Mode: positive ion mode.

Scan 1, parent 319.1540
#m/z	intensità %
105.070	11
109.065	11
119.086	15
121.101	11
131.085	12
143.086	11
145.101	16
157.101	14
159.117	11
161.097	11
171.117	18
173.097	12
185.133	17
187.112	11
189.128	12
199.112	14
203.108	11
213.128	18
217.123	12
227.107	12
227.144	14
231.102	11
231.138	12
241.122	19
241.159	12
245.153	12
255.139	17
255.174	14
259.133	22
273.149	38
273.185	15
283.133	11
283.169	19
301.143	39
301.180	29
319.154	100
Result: C18H23O5+; most likely C18H22O5 as [M+H]+. No structure assigned. Estimated probability 0.86. Elutes at 7.9 min.
Annotated peaks: 319.154 precursor; 301.143 C18H21O4+ (H2O lost); 283.133 C18H19O3+ (2 H2O lost); 273.149 C17H21O3+ (CH2O2 lost); 259.133 C16H19O3+ (C2H4O2 lost); 255.139 C17H19O2+ (CH2O2 + H2O lost); 245.153 C16H21O2+ (C2H2O3 lost); 241.159 C17H21O+ (CH2O4 lost); 241.122 C16H17O2+ (C2H6O3 lost); 231.138 C15H19O2+ (C3H4O3 lost); 231.102 C14H15O3+ (C4H8O2 lost); 227.144 C16H19O+ (C2H4O4 lost); 227.107 C15H15O2+ (C3H8O3 lost); 217.123 C14H17O2+ (C4H6O3 lost); 213.128 C15H17O+ (C3H6O4 lost); 203.108 C13H15O2+ (C5H8O3 lost); 199.112 C14H15O+ (C4H8O4 lost); 189.128 C13H17O+ (C5H6O4 lost); 187.112 C13H15O+ (C5H8O4 lost); 185.133 C14H17+ (C4H6O5 lost); 173.097 C12H13O+ (C6H10O4 lost); 171.117 C13H15+ (C5H8O5 lost); 161.097 C11H13O+ (C7H10O4 lost); 159.117 C12H15+ (C6H8O5 lost); 157.101 C12H13+ (C6H10O5 lost); 145.101 C11H13+ (C7H10O5 lost); 143.086 C11H11+ (C7H12O5 lost); 131.085 C10H11+ (C8H12O5 lost); 121.101 C9H13+ (C9H10O5 lost); 119.086 C9H11+; 109.065 C7H9O+; 105.070 C8H9+

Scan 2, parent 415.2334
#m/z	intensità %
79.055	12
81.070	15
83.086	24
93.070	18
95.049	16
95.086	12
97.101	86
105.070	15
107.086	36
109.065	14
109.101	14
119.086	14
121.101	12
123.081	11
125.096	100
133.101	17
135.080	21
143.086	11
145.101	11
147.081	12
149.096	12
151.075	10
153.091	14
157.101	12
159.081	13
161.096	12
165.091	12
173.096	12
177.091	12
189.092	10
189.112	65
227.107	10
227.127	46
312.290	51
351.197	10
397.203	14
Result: C21H35O8+; most likely C21H34O8 as [M+H]+. No structure assigned. Estimated probability 0.74. Elutes at 7.9 min.
Annotated peaks: 227.107 C15H15O2+ (C6H20O6 lost); 189.112 C9H17O4+; 189.092 C12H13O2+; 177.091 C11H13O2+; 173.096 C12H13O+; 165.091 C10H13O2+; 161.096 C11H13O+; 159.081 C11H11O+; 157.101 C12H13+; 153.091 C9H13O2+; 151.075 C9H11O2+; 149.096 C10H13O+; 147.081 C10H11O+; 145.101 C11H13+; 143.086 C11H11+; 135.080 C9H11O+; 133.101 C10H13+; 125.096 C8H13O+; 123.081 C8H11O+; 121.101 C9H13+; 119.086 C9H11+; 109.101 C8H13+; 109.065 C7H9O+; 107.086 C8H11+; 105.070 C8H9+; 97.101 C7H13+; 95.086 C7H11+; 95.049 C6H7O+; 93.070 C7H9+; 83.086 C6H11+; 81.070 C6H9+; 79.055 C6H7+

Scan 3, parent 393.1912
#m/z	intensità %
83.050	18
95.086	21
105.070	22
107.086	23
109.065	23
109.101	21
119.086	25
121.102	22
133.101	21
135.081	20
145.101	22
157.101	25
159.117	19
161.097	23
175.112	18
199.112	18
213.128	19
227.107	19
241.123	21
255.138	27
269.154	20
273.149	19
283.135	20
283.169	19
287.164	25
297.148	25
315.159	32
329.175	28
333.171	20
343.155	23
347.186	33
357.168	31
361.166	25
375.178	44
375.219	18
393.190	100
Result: C21H29O7+; most likely C21H28O7 as [M+H]+. No structure assigned. Likely class: Prenol lipids. Estimated probability 0.87. Elutes at 7.9 min.
Annotated peaks: 393.190 precursor; 361.166 C20H25O6+ (CH4O lost); 347.186 C20H27O5+ (CH2O2 lost); 343.155 C20H23O5+ (CH6O2 lost); 333.171 C19H25O5+ (C2H4O2 lost); 329.175 C20H25O4+ (CH2O2 + H2O lost); 315.159 C19H23O4+ (C2H6O3 lost); 297.148 C19H21O3+ (C2H8O4 lost); 287.164 C18H23O3+ (C3H6O4 lost); 283.169 C19H23O2+ (C2H6O5 lost); 273.149 C17H21O3+ (C4H8O4 lost); 269.154 C18H21O2+ (C3H8O5 lost); 255.138 C17H19O2+ (C4H10O5 lost); 241.123 C16H17O2+ (C5H12O5 lost); 227.107 C15H15O2+ (C6H14O5 lost); 213.128 C15H17O+ (C6H12O6 lost); 199.112 C14H15O+ (C7H14O6 lost); 175.112 C12H15O+; 161.097 C11H13O+; 159.117 C12H15+; 157.101 C12H13+; 145.101 C11H13+; 135.081 C9H11O+; 133.101 C10H13+; 121.102 C9H13+; 119.086 C9H11+; 109.101 C8H13+; 109.065 C7H9O+; 107.086 C8H11+; 105.070 C8H9+; 95.086 C7H11+; 83.050 C5H7O+

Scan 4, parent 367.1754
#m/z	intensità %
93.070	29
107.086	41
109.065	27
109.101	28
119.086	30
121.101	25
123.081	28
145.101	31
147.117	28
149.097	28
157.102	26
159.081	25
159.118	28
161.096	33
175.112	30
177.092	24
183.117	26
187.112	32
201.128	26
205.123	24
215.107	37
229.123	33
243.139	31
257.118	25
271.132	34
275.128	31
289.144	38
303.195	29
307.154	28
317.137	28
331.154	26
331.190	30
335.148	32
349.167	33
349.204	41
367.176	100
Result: C19H27O7+; most likely C19H26O7 as [M+H]+. No structure assigned. Estimated probability 0.82. Elutes at 8.0 min.
Annotated peaks: 367.176 precursor; 335.148 C18H23O6+ (CH4O lost); 331.154 C19H23O5+ (2 H2O lost); 307.154 C17H23O5+ (C2H4O2 lost); 289.144 C17H21O4+ (C2H6O3 lost); 275.128 C16H19O4+ (C3H8O3 lost); 271.132 C17H19O3+ (C2H8O4 lost); 257.118 C16H17O3+ (C3H10O4 lost); 243.139 C16H19O2+ (C3H8O5 lost); 229.123 C15H17O2+ (C4H10O5 lost); 215.107 C14H15O2+ (C5H12O5 lost); 205.123 C13H17O2+ (C6H10O5 lost); 201.128 C14H17O+ (C5H10O6 lost); 187.112 C13H15O+ (C6H12O6 lost); 183.117 C14H15+ (C5H12O7 lost); 177.092 C11H13O2+ (C8H14O5 lost); 175.112 C12H15O+ (C7H12O6 lost); 161.096 C11H13O+; 159.118 C12H15+; 159.081 C11H11O+; 157.102 C12H13+; 149.097 C10H13O+; 147.117 C11H15+; 145.101 C11H13+; 123.081 C8H11O+; 121.101 C9H13+; 119.086 C9H11+; 109.101 C8H13+; 109.065 C7H9O+; 107.086 C8H11+; 93.070 C7H9+

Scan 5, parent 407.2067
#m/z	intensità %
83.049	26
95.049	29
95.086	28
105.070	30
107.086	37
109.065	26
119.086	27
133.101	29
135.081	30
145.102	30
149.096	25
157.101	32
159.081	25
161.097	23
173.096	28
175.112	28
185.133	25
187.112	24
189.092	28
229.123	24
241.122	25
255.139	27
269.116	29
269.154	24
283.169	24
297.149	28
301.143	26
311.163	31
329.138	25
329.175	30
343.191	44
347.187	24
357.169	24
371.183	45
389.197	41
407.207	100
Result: C22H31O7+; most likely C22H30O7 as [M+H]+. No structure assigned. Estimated probability 0.87. Elutes at 8.1 min.
Annotated peaks: 407.207 precursor; 389.197 C22H29O6+ (H2O lost); 357.169 C21H25O5+ (CH6O2 lost); 347.187 C20H27O5+ (C2H4O2 lost); 343.191 C21H27O4+ (CH2O2 + H2O lost); 329.175 C20H25O4+ (C2H6O3 lost); 329.138 C19H21O5+ (C3H10O2 lost); 311.163 C20H23O3+ (C2H8O4 lost); 301.143 C18H21O4+ (C4H10O3 lost); 297.149 C19H21O3+ (C3H10O4 lost); 283.169 C19H23O2+ (C3H8O5 lost); 269.154 C18H21O2+ (C4H10O5 lost); 255.139 C17H19O2+ (C5H12O5 lost); 241.122 C16H17O2+ (C6H14O5 lost); 229.123 C15H17O2+ (C7H14O5 lost); 189.092 C12H13O2+; 187.112 C13H15O+; 185.133 C14H17+; 175.112 C12H15O+; 173.096 C12H13O+; 161.097 C11H13O+; 159.081 C11H11O+; 157.101 C12H13+; 149.096 C10H13O+; 145.102 C11H13+; 135.081 C9H11O+; 133.101 C10H13+; 119.086 C9H11+; 109.065 C7H9O+; 107.086 C8H11+; 105.070 C8H9+; 95.086 C7H11+; 95.049 C6H7O+; 83.049 C5H7O+

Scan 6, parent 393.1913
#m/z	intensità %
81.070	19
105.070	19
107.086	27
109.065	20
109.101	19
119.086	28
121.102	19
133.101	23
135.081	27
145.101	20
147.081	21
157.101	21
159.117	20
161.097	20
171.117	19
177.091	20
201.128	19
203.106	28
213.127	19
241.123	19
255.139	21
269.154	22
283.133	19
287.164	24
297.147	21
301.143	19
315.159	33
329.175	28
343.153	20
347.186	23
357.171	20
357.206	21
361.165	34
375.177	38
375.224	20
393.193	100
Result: C21H29O7+; most likely C21H28O7 as [M+H]+. No structure assigned. Estimated probability 0.86. Elutes at 8.1 min.
Annotated peaks: 393.193 precursor; 361.165 C20H25O6+ (CH4O lost); 357.171 C21H25O5+ (2 H2O lost); 347.186 C20H27O5+ (CH2O2 lost); 343.153 C20H23O5+ (CH6O2 lost); 329.175 C20H25O4+ (CH2O2 + H2O lost); 315.159 C19H23O4+ (C2H6O3 lost); 301.143 C18H21O4+ (C3H8O3 lost); 287.164 C18H23O3+ (C3H6O4 lost); 283.133 C18H19O3+ (C3H10O4 lost); 269.154 C18H21O2+ (C3H8O5 lost); 241.123 C16H17O2+ (C5H12O5 lost); 213.127 C15H17O+ (C6H12O6 lost); 203.106 C13H15O2+ (C8H14O5 lost); 201.128 C14H17O+ (C7H12O6 lost); 177.091 C11H13O2+; 171.117 C13H15+; 161.097 C11H13O+; 159.117 C12H15+; 157.101 C12H13+; 147.081 C10H11O+; 145.101 C11H13+; 135.081 C9H11O+; 133.101 C10H13+; 121.102 C9H13+; 119.086 C9H11+; 109.101 C8H13+; 109.065 C7H9O+; 107.086 C8H11+; 105.070 C8H9+; 81.070 C6H9+

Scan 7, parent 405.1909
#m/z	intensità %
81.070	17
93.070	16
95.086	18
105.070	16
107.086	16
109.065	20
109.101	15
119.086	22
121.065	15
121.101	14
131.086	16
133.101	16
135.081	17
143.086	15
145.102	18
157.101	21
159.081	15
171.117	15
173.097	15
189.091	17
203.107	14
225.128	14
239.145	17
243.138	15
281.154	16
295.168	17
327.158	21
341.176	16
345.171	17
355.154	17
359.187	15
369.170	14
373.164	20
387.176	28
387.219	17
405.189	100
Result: C22H29O7+; most likely C22H28O7 as [M+H]+. No structure assigned. Estimated probability 0.83. Elutes at 8.1 min.
Annotated peaks: 405.189 precursor; 373.164 C21H25O6+ (CH4O lost); 369.170 C22H25O5+ (2 H2O lost); 359.187 C21H27O5+ (CH2O2 lost); 355.154 C21H23O5+ (CH6O2 lost); 345.171 C20H25O5+ (C2H4O2 lost); 341.176 C21H25O4+ (CH2O2 + H2O lost); 327.158 C20H23O4+ (C2H6O3 lost); 281.154 C19H21O2+ (C3H8O5 lost); 243.138 C16H19O2+ (C6H10O5 lost); 225.128 C16H17O+ (C6H12O6 lost); 203.107 C13H15O2+; 189.091 C12H13O2+; 173.097 C12H13O+; 171.117 C13H15+; 159.081 C11H11O+; 157.101 C12H13+; 145.102 C11H13+; 143.086 C11H11+; 135.081 C9H11O+; 133.101 C10H13+; 131.086 C10H11+; 121.101 C9H13+; 121.065 C8H9O+; 119.086 C9H11+; 109.101 C8H13+; 109.065 C7H9O+; 107.086 C8H11+; 105.070 C8H9+; 95.086 C7H11+; 93.070 C7H9+; 81.070 C6H9+

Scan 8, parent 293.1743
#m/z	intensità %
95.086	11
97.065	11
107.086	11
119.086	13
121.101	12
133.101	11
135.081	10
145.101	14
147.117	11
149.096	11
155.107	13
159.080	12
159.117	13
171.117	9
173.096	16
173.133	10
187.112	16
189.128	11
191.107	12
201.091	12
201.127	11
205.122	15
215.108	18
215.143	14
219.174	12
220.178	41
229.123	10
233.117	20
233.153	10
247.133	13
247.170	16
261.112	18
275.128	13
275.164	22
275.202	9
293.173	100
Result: Precursor loses H2O to 275.164, CH2O2 to 247.170, C2H6O to 247.133, C2H2O3 to 219.174. Low-mass fragments fit 173.133 C13H17+, 171.117 C13H15+, 159.117 C12H15+, 155.107 C9H15O2+, 149.096 C10H13O+, 147.117 C11H15+, 145.101 C11H13+, 135.081 C9H11O+, 133.101 C10H13+, 121.101 C9H13+, 119.086 C9H11+, 107.086 C8H11+, 97.065 C6H9O+, 95.086 C7H11+. No formula scored well. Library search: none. Elutes at 8.1 min.

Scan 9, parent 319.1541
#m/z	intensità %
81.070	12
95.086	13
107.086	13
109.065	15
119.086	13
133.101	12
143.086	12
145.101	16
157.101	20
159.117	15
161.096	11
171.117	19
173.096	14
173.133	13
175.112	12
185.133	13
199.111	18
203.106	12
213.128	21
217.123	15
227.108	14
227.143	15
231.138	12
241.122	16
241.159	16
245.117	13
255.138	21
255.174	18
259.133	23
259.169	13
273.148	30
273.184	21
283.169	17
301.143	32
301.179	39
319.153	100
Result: The ion is C18H23O5+. Estimated probability 0.90. Elutes at 8.2 min.
Annotated peaks: 319.153 precursor; 301.143 C18H21O4+ (H2O lost); 273.148 C17H21O3+ (CH2O2 lost); 259.133 C16H19O3+ (C2H4O2 lost); 255.138 C17H19O2+ (CH2O2 + H2O lost); 245.117 C15H17O3+ (C3H6O2 lost); 241.159 C17H21O+ (CH2O4 lost); 241.122 C16H17O2+ (C2H6O3 lost); 231.138 C15H19O2+ (C3H4O3 lost); 227.143 C16H19O+ (C2H4O4 lost); 227.108 C15H15O2+ (C3H8O3 lost); 217.123 C14H17O2+ (C4H6O3 lost); 213.128 C15H17O+ (C3H6O4 lost); 199.111 C14H15O+ (C4H8O4 lost); 185.133 C14H17+ (C4H6O5 lost); 175.112 C12H15O+ (C6H8O4 lost); 173.133 C13H17+ (C5H6O5 lost); 173.096 C12H13O+ (C6H10O4 lost); 171.117 C13H15+ (C5H8O5 lost); 161.096 C11H13O+ (C7H10O4 lost); 159.117 C12H15+ (C6H8O5 lost); 157.101 C12H13+ (C6H10O5 lost); 145.101 C11H13+ (C7H10O5 lost); 143.086 C11H11+ (C7H12O5 lost); 133.101 C10H13+ (C8H10O5 lost); 119.086 C9H11+; 109.065 C7H9O+; 107.086 C8H11+; 95.086 C7H11+; 81.070 C6H9+

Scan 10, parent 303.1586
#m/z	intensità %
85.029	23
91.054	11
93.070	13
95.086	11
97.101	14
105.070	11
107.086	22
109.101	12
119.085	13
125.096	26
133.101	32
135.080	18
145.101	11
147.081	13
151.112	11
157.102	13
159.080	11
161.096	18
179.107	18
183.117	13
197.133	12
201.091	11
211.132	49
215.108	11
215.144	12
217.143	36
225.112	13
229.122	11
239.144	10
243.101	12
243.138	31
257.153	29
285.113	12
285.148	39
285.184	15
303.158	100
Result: Ion formula probably C18H23O4+. This scan alone may not settle the call. Estimated probability 0.72. Elutes at 8.3 min.
Annotated peaks: 303.158 precursor; 285.148 C18H21O3+ (H2O lost); 257.153 C17H21O2+ (CH2O2 lost); 243.138 C16H19O2+ (C2H4O2 lost); 243.101 C15H15O3+ (C3H8O lost); 239.144 C17H19O+ (CH2O2 + H2O lost); 229.122 C15H17O2+ (C3H6O2 lost); 225.112 C12H17O4+ (C6H6 lost); 215.144 C15H19O+ (C3H4O3 lost); 215.108 C14H15O2+ (C4H8O2 lost); 201.091 C13H13O2+ (C5H10O2 lost); 197.133 C15H17+ (C3H6O4 lost); 183.117 C14H15+ (C4H8O4 lost); 179.107 C11H15O2+ (C7H8O2 lost); 161.096 C11H13O+ (C7H10O3 lost); 159.080 C11H11O+ (C7H12O3 lost); 157.102 C12H13+ (C6H10O4 lost); 151.112 C10H15O+ (C8H8O3 lost); 147.081 C10H11O+ (C8H12O3 lost); 145.101 C11H13+ (C7H10O4 lost); 135.080 C9H11O+ (C9H12O3 lost); 133.101 C10H13+ (C8H10O4 lost); 125.096 C8H13O+ (C10H10O3 lost); 119.085 C9H11+ (C9H12O4 lost); 109.101 C8H13+ (C10H10O4 lost); 107.086 C8H11+ (C10H12O4 lost); 105.070 C8H9+ (C10H14O4 lost); 97.101 C7H13+; 95.086 C7H11+; 93.070 C7H9+; 91.054 C7H7+; 85.029 C4H5O2+

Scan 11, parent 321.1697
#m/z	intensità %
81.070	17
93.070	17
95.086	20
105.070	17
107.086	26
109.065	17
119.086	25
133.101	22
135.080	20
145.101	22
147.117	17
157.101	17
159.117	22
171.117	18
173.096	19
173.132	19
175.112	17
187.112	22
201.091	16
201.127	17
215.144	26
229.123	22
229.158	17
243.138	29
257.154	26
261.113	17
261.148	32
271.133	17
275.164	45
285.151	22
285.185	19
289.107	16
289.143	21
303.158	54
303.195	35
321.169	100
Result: C18H25O5+; most likely C18H24O5 as [M+H]+. No structure assigned. Estimated probability 0.88. Elutes at 8.3 min.
Annotated peaks: 321.169 precursor; 303.158 C18H23O4+ (H2O lost); 289.143 C17H21O4+ (CH4O lost); 275.164 C17H23O3+ (CH2O2 lost); 271.133 C17H19O3+ (CH6O2 lost); 261.148 C16H21O3+ (C2H4O2 lost); 261.113 C15H17O4+ (C3H8O lost); 257.154 C17H21O2+ (CH2O2 + H2O lost); 243.138 C16H19O2+ (C2H6O3 lost); 229.123 C15H17O2+ (C3H8O3 lost); 215.144 C15H19O+ (C3H6O4 lost); 201.127 C14H17O+ (C4H8O4 lost); 201.091 C13H13O2+ (C5H12O3 lost); 187.112 C13H15O+ (C5H10O4 lost); 175.112 C12H15O+ (C6H10O4 lost); 173.132 C13H17+ (C5H8O5 lost); 173.096 C12H13O+ (C6H12O4 lost); 171.117 C13H15+ (C5H10O5 lost); 159.117 C12H15+ (C6H10O5 lost); 157.101 C12H13+ (C6H12O5 lost); 147.117 C11H15+ (C7H10O5 lost); 145.101 C11H13+ (C7H12O5 lost); 135.080 C9H11O+ (C9H14O4 lost); 133.101 C10H13+ (C8H12O5 lost); 119.086 C9H11+; 109.065 C7H9O+; 107.086 C8H11+; 105.070 C8H9+; 95.086 C7H11+; 93.070 C7H9+; 81.070 C6H9+

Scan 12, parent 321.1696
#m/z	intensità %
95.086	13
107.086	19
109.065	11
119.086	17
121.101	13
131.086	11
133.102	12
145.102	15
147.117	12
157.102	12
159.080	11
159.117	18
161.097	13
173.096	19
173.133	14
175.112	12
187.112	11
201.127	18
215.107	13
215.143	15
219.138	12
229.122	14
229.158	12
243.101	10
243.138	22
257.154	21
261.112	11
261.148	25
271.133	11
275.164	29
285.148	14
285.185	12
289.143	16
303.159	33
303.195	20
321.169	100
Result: C18H25O5+; most likely C18H24O5 as [M+H]+. No structure assigned. Estimated probability 0.88. Elutes at 8.4 min.
Annotated peaks: 321.169 precursor; 303.159 C18H23O4+ (H2O lost); 289.143 C17H21O4+ (CH4O lost); 285.148 C18H21O3+ (2 H2O lost); 275.164 C17H23O3+ (CH2O2 lost); 271.133 C17H19O3+ (CH6O2 lost); 261.112 C15H17O4+ (C3H8O lost); 257.154 C17H21O2+ (CH2O2 + H2O lost); 243.138 C16H19O2+ (C2H6O3 lost); 229.158 C16H21O+ (C2H4O4 lost); 229.122 C15H17O2+ (C3H8O3 lost); 219.138 C14H19O2+ (C4H6O3 lost); 215.143 C15H19O+ (C3H6O4 lost); 215.107 C14H15O2+ (C4H10O3 lost); 201.127 C14H17O+ (C4H8O4 lost); 187.112 C13H15O+ (C5H10O4 lost); 175.112 C12H15O+ (C6H10O4 lost); 173.133 C13H17+ (C5H8O5 lost); 173.096 C12H13O+ (C6H12O4 lost); 161.097 C11H13O+ (C7H12O4 lost); 159.117 C12H15+ (C6H10O5 lost); 159.080 C11H11O+ (C7H14O4 lost); 157.102 C12H13+ (C6H12O5 lost); 147.117 C11H15+ (C7H10O5 lost); 145.102 C11H13+ (C7H12O5 lost); 133.102 C10H13+ (C8H12O5 lost); 131.086 C10H11+ (C8H14O5 lost); 121.101 C9H13+; 119.086 C9H11+; 109.065 C7H9O+; 107.086 C8H11+; 95.086 C7H11+

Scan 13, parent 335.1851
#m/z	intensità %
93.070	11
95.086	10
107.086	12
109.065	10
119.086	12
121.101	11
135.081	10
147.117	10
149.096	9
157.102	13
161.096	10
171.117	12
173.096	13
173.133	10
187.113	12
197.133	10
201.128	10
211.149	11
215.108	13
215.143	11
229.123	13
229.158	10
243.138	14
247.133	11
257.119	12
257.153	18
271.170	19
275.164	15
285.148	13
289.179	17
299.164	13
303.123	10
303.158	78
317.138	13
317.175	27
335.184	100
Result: The ion is C19H27O5+. Estimated probability 1.00. Elutes at 8.4 min.
Annotated peaks: 335.184 precursor; 317.175 C19H25O4+ (H2O lost); 299.164 C19H23O3+ (2 H2O lost); 289.179 C18H25O3+ (CH2O2 lost); 285.148 C18H21O3+ (CH6O2 lost); 275.164 C17H23O3+ (C2H4O2 lost); 271.170 C18H23O2+ (CH2O2 + H2O lost); 257.153 C17H21O2+ (C2H6O3 lost); 247.133 C15H19O3+ (C4H8O2 lost); 243.138 C16H19O2+ (C3H8O3 lost); 229.158 C16H21O+ (C3H6O4 lost); 229.123 C15H17O2+ (C4H10O3 lost); 215.143 C15H19O+ (C4H8O4 lost); 215.108 C14H15O2+ (C5H12O3 lost); 211.149 C16H19+ (C3H8O5 lost); 201.128 C14H17O+ (C5H10O4 lost); 197.133 C15H17+ (C4H10O5 lost); 187.113 C13H15O+ (C6H12O4 lost); 173.133 C13H17+ (C6H10O5 lost); 173.096 C12H13O+ (C7H14O4 lost); 171.117 C13H15+ (C6H12O5 lost); 161.096 C11H13O+ (C8H14O4 lost); 157.102 C12H13+ (C7H14O5 lost); 149.096 C10H13O+ (C9H14O4 lost); 147.117 C11H15+ (C8H12O5 lost); 135.081 C9H11O+; 121.101 C9H13+; 119.086 C9H11+; 109.065 C7H9O+; 107.086 C8H11+; 95.086 C7H11+; 93.070 C7H9+

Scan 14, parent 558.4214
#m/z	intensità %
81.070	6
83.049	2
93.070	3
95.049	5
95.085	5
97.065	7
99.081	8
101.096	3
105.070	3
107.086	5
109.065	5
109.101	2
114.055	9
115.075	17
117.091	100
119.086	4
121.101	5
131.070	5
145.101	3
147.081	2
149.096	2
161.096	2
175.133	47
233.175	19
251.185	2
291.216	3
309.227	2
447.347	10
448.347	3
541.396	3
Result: Tentatively PPG (9), CC(O)COC(C)COC(C)COC(C)COC(C)COC(C)COC(C)COC(C)COC(C)CO (C27H56O10, [M+NH4]+). Likely class: Organooxygen compounds. Estimated probability 0.64. Elutes at 8.4 min.
Annotated peaks: 233.175 C12H25O4+; 175.133 C9H19O3+; 131.070 C6H11O3+; 121.101 C9H13+; 119.086 C9H11+; 117.091 C6H13O2+; 115.075 C6H11O2+; 109.065 C7H9O+; 107.086 C8H11+; 99.081 C6H11O+; 97.065 C6H9O+; 95.085 C7H11+; 95.049 C6H7O+; 81.070 C6H9+
Structure candidates for C27H56O10 [M+NH4]+, most likely first: PPG (9), CC(O)COC(C)COC(C)COC(C)COC(C)COC(C)COC(C)COC(C)COC(C)CO 64%; none of these 36%

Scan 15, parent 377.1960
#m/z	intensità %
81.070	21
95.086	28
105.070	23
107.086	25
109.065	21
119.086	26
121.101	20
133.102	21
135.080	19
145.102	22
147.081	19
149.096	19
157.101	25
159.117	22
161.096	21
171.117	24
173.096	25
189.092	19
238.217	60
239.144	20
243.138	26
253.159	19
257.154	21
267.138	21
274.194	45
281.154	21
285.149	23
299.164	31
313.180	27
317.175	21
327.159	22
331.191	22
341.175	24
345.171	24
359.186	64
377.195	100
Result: C21H29O6+; most likely C21H28O6 as [M+H]+. No structure assigned. Estimated probability 0.83. Elutes at 8.5 min.
Annotated peaks: 377.195 precursor; 359.186 C21H27O5+ (H2O lost); 345.171 C20H25O5+ (CH4O lost); 341.175 C21H25O4+ (2 H2O lost); 331.191 C20H27O4+ (CH2O2 lost); 327.159 C20H23O4+ (CH6O2 lost); 317.175 C19H25O4+ (C2H4O2 lost); 313.180 C20H25O3+ (CH2O2 + H2O lost); 299.164 C19H23O3+ (C2H6O3 lost); 285.149 C18H21O3+ (C3H8O3 lost); 281.154 C19H21O2+ (C2H8O4 lost); 274.194 C18H26O2+•; 267.138 C18H19O2+ (C3H10O4 lost); 257.154 C17H21O2+ (C4H8O4 lost); 253.159 C18H21O+ (C3H8O5 lost); 243.138 C16H19O2+ (C5H10O4 lost); 239.144 C17H19O+ (C4H10O5 lost); 189.092 C12H13O2+ (C9H16O4 lost); 173.096 C12H13O+; 171.117 C13H15+; 161.096 C11H13O+; 159.117 C12H15+; 157.101 C12H13+; 149.096 C10H13O+; 147.081 C10H11O+; 145.102 C11H13+; 135.080 C9H11O+; 133.102 C10H13+; 121.101 C9H13+; 119.086 C9H11+; 109.065 C7H9O+; 107.086 C8H11+; 105.070 C8H9+; 95.086 C7H11+; 81.070 C6H9+
Structure candidates for C21H28O6 [M+H]+, most likely first: picrasin B, COC1=C(C)C2CC(=O)OC3CC4C(C)CC(O)C(=O)C4(C)C(C1=O)C32C 22%; COC1=CC(C)C2CC3OC(=O)CC4(O)C5(C)OC5CC(C2(C)C1=O)C34C 4%; none of these 74%

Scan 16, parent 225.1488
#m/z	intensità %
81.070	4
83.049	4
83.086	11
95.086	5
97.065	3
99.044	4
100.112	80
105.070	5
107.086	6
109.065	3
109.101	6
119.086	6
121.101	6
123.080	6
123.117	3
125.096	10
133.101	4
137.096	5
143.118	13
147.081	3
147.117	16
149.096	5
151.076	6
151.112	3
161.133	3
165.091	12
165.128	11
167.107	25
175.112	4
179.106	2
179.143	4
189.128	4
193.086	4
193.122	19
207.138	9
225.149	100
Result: C13H21O3+; most likely C13H20O3 as [M+H]+. No structure assigned. Estimated probability 0.77. Elutes at 8.5 min.
Annotated peaks: 225.149 precursor; 207.138 C13H19O2+ (H2O lost); 193.122 C12H17O2+ (CH4O lost); 189.128 C13H17O+ (2 H2O lost); 179.143 C12H19O+ (CH2O2 lost); 175.112 C12H15O+ (CH6O2 lost); 167.107 C10H15O2+ (C3H6O lost); 165.128 C11H17O+ (C2H4O2 lost); 165.091 C10H13O2+ (C3H8O lost); 151.112 C10H15O+ (C3H6O2 lost); 151.076 C9H11O2+ (C4H10O lost); 149.096 C10H13O+ (C3H8O2 lost); 147.117 C11H15+ (C2H6O3 lost); 147.081 C10H11O+ (C3H10O2 lost); 137.096 C9H13O+ (C4H8O2 lost); 133.101 C10H13+ (C3H8O3 lost); 125.096 C8H13O+ (C5H8O2 lost); 123.080 C8H11O+ (C5H10O2 lost); 121.101 C9H13+ (C4H8O3 lost); 119.086 C9H11+ (C4H10O3 lost); 109.101 C8H13+ (C5H8O3 lost); 107.086 C8H11+ (C5H10O3 lost); 105.070 C8H9+ (C5H12O3 lost); 99.044 C5H7O2+ (C8H14O lost); 95.086 C7H11+ (C6H10O3 lost); 83.086 C6H11+ (C7H10O3 lost); 83.049 C5H7O+ (C8H14O2 lost); 81.070 C6H9+ (C7H12O3 lost)

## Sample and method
Source given for the study: environmental samples
Mass spectrometer: Q-Exactive
Preparation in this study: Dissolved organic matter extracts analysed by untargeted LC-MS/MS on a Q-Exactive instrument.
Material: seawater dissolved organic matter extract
Method: Q-Exactive LC-MS/MS
Dataset: DOM Scripps Pier - 02162016
Accession: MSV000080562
